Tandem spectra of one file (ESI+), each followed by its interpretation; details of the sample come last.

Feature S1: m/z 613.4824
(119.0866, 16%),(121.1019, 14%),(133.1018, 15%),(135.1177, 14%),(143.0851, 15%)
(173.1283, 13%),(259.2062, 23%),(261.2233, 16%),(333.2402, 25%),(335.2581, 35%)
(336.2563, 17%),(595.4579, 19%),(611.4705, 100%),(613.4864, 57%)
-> Small ions: 173.1283 C8H17N2O2+, 143.0851 C11H11+, 133.1018 C10H13+. No confident formula. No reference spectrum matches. tR 619 s.

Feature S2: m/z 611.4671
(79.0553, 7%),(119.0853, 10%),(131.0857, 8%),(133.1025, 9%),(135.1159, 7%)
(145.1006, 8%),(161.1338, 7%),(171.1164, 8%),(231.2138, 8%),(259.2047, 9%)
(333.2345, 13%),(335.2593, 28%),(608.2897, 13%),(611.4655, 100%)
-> C39H63O5+; most likely C39H62O5 as [M+H]+. No structure assigned. tR 623 s.

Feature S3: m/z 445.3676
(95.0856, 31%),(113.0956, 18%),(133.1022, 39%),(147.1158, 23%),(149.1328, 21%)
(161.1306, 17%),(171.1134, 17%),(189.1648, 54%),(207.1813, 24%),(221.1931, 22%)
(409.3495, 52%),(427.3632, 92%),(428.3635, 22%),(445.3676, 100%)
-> Ion formula C29H49O3+; adduct and structure open. tR 623 s.

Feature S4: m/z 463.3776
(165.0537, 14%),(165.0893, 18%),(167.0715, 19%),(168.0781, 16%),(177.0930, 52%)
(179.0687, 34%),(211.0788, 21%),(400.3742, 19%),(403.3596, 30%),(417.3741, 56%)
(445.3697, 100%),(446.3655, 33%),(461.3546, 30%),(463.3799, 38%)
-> Ion formula probably C29H51O4+. tR 625 s.

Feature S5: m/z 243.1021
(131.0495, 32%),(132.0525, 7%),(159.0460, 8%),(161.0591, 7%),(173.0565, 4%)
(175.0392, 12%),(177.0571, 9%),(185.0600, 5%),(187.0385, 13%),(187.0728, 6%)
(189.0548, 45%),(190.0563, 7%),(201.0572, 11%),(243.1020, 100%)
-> Ion formula C15H15O3+; adduct and structure open. A better scan would help confirm this. Confidence 0.95. tR 626 s.
Peak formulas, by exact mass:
- 131.0495 C9H7O+
- 161.0591 C10H9O2+ loss of C5H6O
- 175.0392 C10H7O3+ loss of C5H8
- 185.0600 C12H9O2+ loss of C3H6O
- 187.0385 C11H7O3+ loss of C4H8
- 189.0548 C11H9O3+ loss of C4H6
- 243.1020 C15H15O3+ (precursor)

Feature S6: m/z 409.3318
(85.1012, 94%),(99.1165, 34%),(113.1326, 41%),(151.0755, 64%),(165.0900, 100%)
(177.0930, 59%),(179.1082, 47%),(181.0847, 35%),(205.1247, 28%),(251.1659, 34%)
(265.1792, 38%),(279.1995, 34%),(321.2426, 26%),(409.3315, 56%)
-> Ion formula probably C25H45O4+. A better scan would help confirm this. tR 627 s.

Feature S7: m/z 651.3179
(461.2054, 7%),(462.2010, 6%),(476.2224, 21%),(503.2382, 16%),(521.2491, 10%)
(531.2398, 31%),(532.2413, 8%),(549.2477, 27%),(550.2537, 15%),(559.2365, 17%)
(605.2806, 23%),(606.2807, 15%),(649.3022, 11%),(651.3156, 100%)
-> C38H43N4O6+; most likely C38H42N4O6 as [M+H]+. No structure assigned. Class: Tetrapyrroles and derivatives. Confidence 0.83. tR 628 s.
Peak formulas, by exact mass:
- 461.2054 C27H29N2O5+
- 462.2010 C26H28N3O5+
- 476.2224 C32H30NO3+
- 531.2398 C33H31N4O3+
- 549.2477 C33H33N4O4+
- 559.2365 C36H33NO5+•
- 651.3156 C38H43N4O6+ (precursor)
Possible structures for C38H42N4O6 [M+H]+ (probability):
- C=Cc1c2[nH]c(c1C)C=C1NC(=C3c4[nH]c(c(C)c4C(=O)C3C(=O)OC)C=c3[nH]c(c(C=O)c3CC)=C2)C(CCC(=O)OCCC)C1C 13%
- CCc1c(C)c2cc3[nH]c(cc4nc(c5c6nc(cc1[nH]2)C(C)=C6C1(C5)OCCO1)C(CCC(=O)OC)C4C)c(C)c3C=CC(=O)OC 4%
- not listed 83%

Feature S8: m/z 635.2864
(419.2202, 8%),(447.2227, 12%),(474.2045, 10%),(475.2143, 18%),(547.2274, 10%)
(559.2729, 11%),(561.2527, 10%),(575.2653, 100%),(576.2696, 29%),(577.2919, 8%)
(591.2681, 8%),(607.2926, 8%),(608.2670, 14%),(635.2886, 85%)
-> C37H39N4O6+; most likely C37H38N4O6 as [M+H]+. No structure assigned. A better scan would help confirm this. Confidence 0.74. tR 630 s.
Peak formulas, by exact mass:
- 447.2227 C22H31N4O6+
- 561.2527 C36H35NO5+•
- 575.2653 C35H35N4O4+ loss of C2H4O2
- 607.2926 C36H39N4O5+ loss of CO
- 635.2886 C37H39N4O6+ (precursor)

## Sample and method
Species: Citrus sinensis
Mass spectrometer: maXis 4G
Preparation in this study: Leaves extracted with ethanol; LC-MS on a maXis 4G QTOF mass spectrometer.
Material: leaf
Extract: ethanol
Method: maXis 4G LC-MS
Dataset: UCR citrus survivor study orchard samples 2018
